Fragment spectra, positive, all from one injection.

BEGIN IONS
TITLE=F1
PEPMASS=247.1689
55.0545 4 C4H7+ (loss of C12H16O2)
57.0702 9 C4H9+ (loss of C12H14O2)
59.0494 34 C3H7O+ (loss of C13H16O)
61.0109 32
69.0700 51 C5H9+ (loss of C11H14O2)
71.0492 4 C4H7O+ (loss of C12H16O)
81.0700 7 C6H9+ (loss of C10H14O2)
83.0854 8 C6H11+ (loss of C10H12O2)
93.0698 16 C7H9+ (loss of C9H14O2)
95.0854 6 C7H11+ (loss of C9H12O2)
97.0647 20 C6H9O+ (loss of C10H14O)
107.0852 16 C8H11+ (loss of C8H12O2)
111.0801 6 C7H11O+ (loss of C9H12O)
111.1168 5 C8H15+ (loss of C8H8O2)
135.1165 55 C10H15+ (loss of C6H8O2)
153.1273 66 C10H17O+ (loss of C6H6O)
171.1372 9 C10H19O2+ (loss of C6H4)
194.1185 6
231.1409 100
END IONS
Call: Composition C16H23O2+; not identified further. (p = 0.98).
Structure candidates, most likely first: 0.06 10-phenoxydecanoic acid, O=C(O)CCCCCCCCCOc1ccccc1 as [M+H-H2O]+ | 0.05 C=CCCCCCCCC(=O)Oc1ccccc1 as [M+H]+ (in silico) | 0.89 something else

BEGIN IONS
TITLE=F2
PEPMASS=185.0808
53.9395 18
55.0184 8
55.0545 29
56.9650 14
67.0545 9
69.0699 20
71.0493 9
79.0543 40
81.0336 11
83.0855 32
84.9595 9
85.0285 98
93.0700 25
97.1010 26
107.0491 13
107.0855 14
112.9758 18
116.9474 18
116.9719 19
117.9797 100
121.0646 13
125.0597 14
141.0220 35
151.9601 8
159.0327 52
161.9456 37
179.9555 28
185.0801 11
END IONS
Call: Best ion formula, uncertain: C9H13O4+.

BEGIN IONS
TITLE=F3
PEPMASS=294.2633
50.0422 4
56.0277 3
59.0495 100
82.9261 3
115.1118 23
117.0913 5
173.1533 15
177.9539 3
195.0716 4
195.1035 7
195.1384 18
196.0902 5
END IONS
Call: Fragments with one fitting formula: 59.0495 C3H7O+.

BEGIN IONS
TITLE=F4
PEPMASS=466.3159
68.9519 23
68.9593 17
68.9956 9
70.0621 10
76.0393 47 C2H6NO2+
95.0854 11 C7H11+
107.0854 11 C8H11+
119.0853 9 C9H11+
145.1010 11 C11H13+
158.0813 18 C7H12NO3+ from *C(C)CCC(=O)NCC(=O)O
159.1163 13 C12H15+
171.1163 10 C13H15+
185.1322 9 C14H17+
195.1375 10 C12H19O2+
199.1481 15 C15H19+
209.1326 31 C16H17+
213.1633 20 C16H21+
227.1429 18 C16H19O+
227.1783 9
319.2415 28 C24H31+ (loss of C2H13NO6)
337.2538 55 C24H33O+ (loss of C2H11NO5)
338.2562 14
412.2841 100 C26H38NO3+ (loss of 3 H2O)
413.2877 35
430.2921 48
431.2975 20
448.3058 13 C26H42NO5+ (loss of H2O)
466.3148 12 precursor
END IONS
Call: [M+H]+ of C26H43NO6, probably glycocholic acid, CC(CCC(=O)NCC(=O)O)C1CCC2C3C(O)CC4CC(O)CCC4(C)C3CC(O)C12C. Class: Steroids and steroid derivatives. (p = 0.87).
Structure candidates for C26H43NO6 [M+H]+, most likely first: 0.87 glycocholic acid, CC(CCC(=O)NCC(=O)O)C1CCC2C3C(O)CC4CC(O)CCC4(C)C3CC(O)C12C | 0.13 something else

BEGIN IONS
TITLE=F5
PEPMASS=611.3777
69.0917 100
77.8983 7
81.0701 9 C6H9+
105.0699 8 C8H9+
107.0853 7 C8H11+
109.1009 26 C8H13+
121.1006 11 C9H13+
123.1162 8 C9H15+
127.1113 14 C8H15O+
145.1007 22 C11H13+
147.1170 10 C11H15+
159.1170 23 C12H15+
175.1491 8 C13H19+
185.1320 10 C14H17+
194.1169 49
195.1382 66 C12H19O2+
196.0903 26
213.1630 11 C16H21+
255.2078 8
295.2420 11 C22H31+
360.9044 8
363.3029 14
381.3144 76 C27H41O+
399.3262 11 C27H43O2+
557.3464 57 C33H49O7+ (loss of 3 H2O)
575.3585 51 C33H51O8+ (loss of 2 H2O)
593.3661 27 C33H53O9+ (loss of H2O)
611.3766 9 precursor
END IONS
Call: Best ion formula, uncertain: C33H55O10+. Class: Steroids and steroid derivatives. (p = 0.86).

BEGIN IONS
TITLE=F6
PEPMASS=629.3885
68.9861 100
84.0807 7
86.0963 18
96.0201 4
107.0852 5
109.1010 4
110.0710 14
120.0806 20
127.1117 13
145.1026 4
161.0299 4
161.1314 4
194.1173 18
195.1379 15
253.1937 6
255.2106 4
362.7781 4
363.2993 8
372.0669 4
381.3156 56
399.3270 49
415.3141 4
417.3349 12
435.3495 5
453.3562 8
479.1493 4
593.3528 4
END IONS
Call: Fragments with one fitting formula: 127.1117 C8H15O+, 120.0806 C8H10N+, 110.0710 C5H8N3+, 86.0963 C5H12N+, 84.0807 C5H10N+. Commonly read as 120.0806 (phenylalanine immonium), 86.0963 (leucine or isoleucine immonium), though other structures fit.

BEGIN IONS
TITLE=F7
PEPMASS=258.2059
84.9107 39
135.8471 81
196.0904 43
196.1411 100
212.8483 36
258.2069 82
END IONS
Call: Best ion formula, uncertain: C14H28NO3+. Much of the strong signal is not assigned to this ion.

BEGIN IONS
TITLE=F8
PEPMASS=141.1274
56.9425 12
67.0544 14 C5H7+ (loss of C4H10O)
71.0494 62 C4H7O+ (loss of C5H10)
71.0856 100 C5H11+ (loss of C4H6O)
74.9528 10
81.0697 16 C6H9+ (loss of C3H8O)
99.0806 54 C6H11O+ (loss of C3H6)
113.9637 56
141.1276 61 precursor
END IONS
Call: C9H17O+; most likely C9H16O as [M+H]+. No structure assigned. (p = 0.73).
Structure candidates for C9H16O [M+H]+, most likely first: 0.12 1-Nonen-4-one, C=CCC(=O)CCCCC | 0.88 something else

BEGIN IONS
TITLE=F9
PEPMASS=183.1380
55.0546 38 C4H7+ (loss of C7H12O2)
57.0338 13 C3H5O+ (loss of C8H14O)
67.0543 25 C5H7+ (loss of C6H12O2)
69.0700 12 C5H9+ (loss of C6H10O2)
71.0493 27 C4H7O+ (loss of C7H12O)
79.0543 18 C6H7+ (loss of C5H12O2)
81.0699 100 C6H9+ (loss of C5H10O2)
83.0856 17 C6H11+ (loss of C5H8O2)
85.0647 9 C5H9O+ (loss of C6H10O)
95.0855 96 C7H11+ (loss of C4H8O2)
96.9378 6
97.1012 8 C7H13+ (loss of C4H6O2)
97.9690 7
105.0334 24
105.0698 12 C8H9+ (loss of C3H10O2)
107.0856 18 C8H11+ (loss of C3H8O2)
111.0441 10 C6H7O2+ (loss of C5H12)
113.9636 56
114.9482 12
131.9743 8
132.9586 9
137.1324 35 C10H17+ (loss of CH2O2)
141.9582 9
147.1164 11 C11H15+ (loss of 2 H2O)
155.9748 27
159.9697 7
177.9558 10
183.1380 17 precursor
END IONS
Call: C11H19O2+; most likely C11H18O2 as [M+H]+. No structure assigned. (p = 0.74).

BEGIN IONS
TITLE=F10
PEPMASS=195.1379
67.0543 7 C5H7+ (loss of C7H12O2)
69.0699 3
71.0492 3
79.0542 10 C6H7+ (loss of C6H12O2)
81.0699 10 C6H9+ (loss of C6H10O2)
83.0491 3
85.0648 4 C5H9O+ (loss of C7H10O)
91.0543 17 C7H7+ (loss of C5H12O2)
93.0700 17 C7H9+ (loss of C5H10O2)
95.0492 6 C6H7O+ (loss of C6H12O)
95.0855 4 C7H11+ (loss of C5H8O2)
97.0648 19 C6H9O+ (loss of C6H10O)
107.0855 6 C8H11+ (loss of C4H8O2)
110.0711 11
111.0804 17 C7H11O+ (loss of C5H8O)
117.0697 7 C9H9+ (loss of C3H10O2)
119.0854 59 C9H11+ (loss of C3H8O2)
131.0857 6 C10H11+ (loss of C2H8O2)
133.1013 11 C10H13+ (loss of C2H6O2)
135.0804 3
135.1167 22 C10H15+ (loss of C2H4O2)
137.0963 8 C9H13O+ (loss of C3H6O)
138.0661 100
149.1323 5 C11H17+ (loss of CH2O2)
159.1168 17 C12H15+ (loss of 2 H2O)
177.1271 20 C12H17O+ (loss of H2O)
195.1369 8 precursor
END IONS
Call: Composition C12H19O2+; not identified further. (p = 0.98).

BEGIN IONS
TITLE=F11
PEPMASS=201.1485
55.0544 97 C4H7+ (loss of C7H14O3)
67.0543 3
81.0694 5 C6H9+ (loss of C5H12O3)
83.0488 21 C5H7O+ (loss of C6H14O2)
95.0850 2
101.0594 78 C5H9O2+ (loss of C6H12O)
111.0437 100
129.0543 63 C6H9O3+ (loss of C5H12)
147.0644 20
183.1010 13
194.1168 2
196.1399 2
END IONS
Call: Composition C11H21O3+; not identified further. Class: Fatty Acyls. (p = 1.00).

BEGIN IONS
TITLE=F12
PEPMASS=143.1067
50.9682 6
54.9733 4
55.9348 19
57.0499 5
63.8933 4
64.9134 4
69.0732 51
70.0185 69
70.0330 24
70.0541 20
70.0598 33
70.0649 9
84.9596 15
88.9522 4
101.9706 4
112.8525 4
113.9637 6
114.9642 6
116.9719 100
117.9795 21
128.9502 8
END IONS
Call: Best ion formula, uncertain: C8H15O2+. Much of the strong signal is not assigned to this ion.

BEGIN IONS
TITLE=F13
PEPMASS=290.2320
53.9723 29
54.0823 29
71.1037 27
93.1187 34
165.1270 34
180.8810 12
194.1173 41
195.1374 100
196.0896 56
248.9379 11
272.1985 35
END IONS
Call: Best ion formula, uncertain: C15H32NO4+. Much of the strong signal is not assigned to this ion.

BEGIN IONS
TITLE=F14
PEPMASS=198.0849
58.0590 3
60.0810 4 C3H10N+ (loss of C3H3N2NaO3)
79.0568 3
95.0604 29 C5H7N2+ (loss of CH6NNaO3)
138.0524 50 C5H9NNaO2+ (loss of CH4N2O)
141.1850 4
153.0634 72 C5H10N2NaO2+ (loss of CH3NO)
154.1338 10
155.0786 6 C5H12N2NaO2+ (loss of HNCO)
181.0582 31 C6H10N2NaO3+ (loss of NH3)
195.0869 2
198.0850 100 precursor
END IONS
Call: [M+Na]+ of C6H13N3O3, probably Citrulline, NC(=O)NCCCC(N)C(=O)O. Class: Carboxylic acids and derivatives. (p = 0.85).
Structure candidates for C6H13N3O3 [M+Na]+, most likely first: 0.85 Citrulline, NC(=O)NCCCC(N)C(=O)O | 0.15 something else

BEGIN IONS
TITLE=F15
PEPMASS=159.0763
55.9348 3
56.9426 3
57.0336 3
58.0657 9 C3H8N+ (loss of C3H3NO3)
59.0734 4
60.0808 77 C3H10N+ (loss of C3HNO3)
68.9881 3
70.0653 6 C4H8N+ (loss of C2H3NO3)
72.9374 5
84.0810 4
85.0281 36 C4H5O2+ (loss of C2H6N2O)
98.0597 11 C5H8NO+ (loss of CH3NO2)
102.0910 30
103.0386 100 C4H7O3+ (loss of C2H4N2)
116.0703 5 C5H10NO2+ (loss of HNCO)
144.0651 2
END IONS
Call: Best ion formula, uncertain: C6H11N2O3+. (p = 0.68).

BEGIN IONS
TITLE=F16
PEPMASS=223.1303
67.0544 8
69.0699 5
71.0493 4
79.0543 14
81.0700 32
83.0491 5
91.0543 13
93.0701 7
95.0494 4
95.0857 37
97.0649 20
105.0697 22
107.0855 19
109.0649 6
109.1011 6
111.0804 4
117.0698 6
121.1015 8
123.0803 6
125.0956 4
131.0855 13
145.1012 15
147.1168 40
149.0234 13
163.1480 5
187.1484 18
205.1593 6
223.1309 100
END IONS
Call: Fragments with one fitting formula: 111.0804 C7H11O+, 109.1011 C8H13+, 97.0649 C6H9O+, 95.0857 C7H11+, 83.0491 C5H7O+, 81.0700 C6H9+, 71.0493 C4H7O+, 69.0699 C5H9+, 67.0544 C5H7+.

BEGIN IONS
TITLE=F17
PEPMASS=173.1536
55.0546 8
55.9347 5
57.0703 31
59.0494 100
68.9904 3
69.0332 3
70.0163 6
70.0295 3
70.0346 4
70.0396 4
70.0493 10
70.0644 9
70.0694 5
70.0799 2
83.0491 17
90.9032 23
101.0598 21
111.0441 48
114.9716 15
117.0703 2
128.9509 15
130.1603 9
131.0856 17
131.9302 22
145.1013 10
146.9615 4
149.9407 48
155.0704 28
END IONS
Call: C10H21O2+; most likely C10H20O2 as [M+H]+. No structure assigned.

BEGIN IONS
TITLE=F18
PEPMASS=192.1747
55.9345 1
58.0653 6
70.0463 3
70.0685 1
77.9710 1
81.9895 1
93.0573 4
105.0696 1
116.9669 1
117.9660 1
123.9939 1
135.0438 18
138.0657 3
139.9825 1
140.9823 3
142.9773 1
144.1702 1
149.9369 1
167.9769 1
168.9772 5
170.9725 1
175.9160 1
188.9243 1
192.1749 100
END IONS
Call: Fragments with one fitting formula: 58.0653 C3H8N+.

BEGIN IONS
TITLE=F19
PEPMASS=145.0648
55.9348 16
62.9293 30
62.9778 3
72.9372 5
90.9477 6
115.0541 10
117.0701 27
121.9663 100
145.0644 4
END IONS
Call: Composition C10H9O+; not identified further. Much of the strong signal is not assigned to this ion.
